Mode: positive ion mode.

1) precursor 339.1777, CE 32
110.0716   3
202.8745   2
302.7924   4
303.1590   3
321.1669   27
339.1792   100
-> Tentative composition C16H28NaO6+. A better scan would help confirm this. (p = 0.70). Retention 7.2 min.
Assigned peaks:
- 339.1792 C16H28NaO6+ precursor
- 321.1669 C16H26NaO5+ loss of H2O

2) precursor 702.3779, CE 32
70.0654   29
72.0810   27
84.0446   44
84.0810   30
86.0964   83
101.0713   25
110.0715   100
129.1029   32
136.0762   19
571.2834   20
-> C29H52N9O11+; most likely C29H51N9O11 as [M+H]+. No structure assigned. A better scan would help confirm this. (p = 0.88) The spectrum may be mixed. Retention 7.2 min.
Assigned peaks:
- 571.2834 C23H39N8O9+ loss of C6H13NO2
- 136.0762 C8H10NO+
- 129.1029 C6H13N2O+
- 110.0715 C5H8N3+
- 101.0713 C4H9N2O+
- 86.0964 C5H12N+
- 84.0810 C5H10N+
- 84.0446 C4H6NO+
- 72.0810 C4H10N+
- 70.0654 C4H8N+

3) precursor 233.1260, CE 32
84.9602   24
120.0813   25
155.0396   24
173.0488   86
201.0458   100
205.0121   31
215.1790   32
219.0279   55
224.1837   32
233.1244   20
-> Ion formula C11H18N2NaO2+; adduct and structure open. This ion alone may not settle the call. Much of the strong signal is not assigned to this ion. The spectrum may be mixed. Retention 7.2 min.

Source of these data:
Instrument: Thermo Q Exactive HF-X Orbitrap
Sample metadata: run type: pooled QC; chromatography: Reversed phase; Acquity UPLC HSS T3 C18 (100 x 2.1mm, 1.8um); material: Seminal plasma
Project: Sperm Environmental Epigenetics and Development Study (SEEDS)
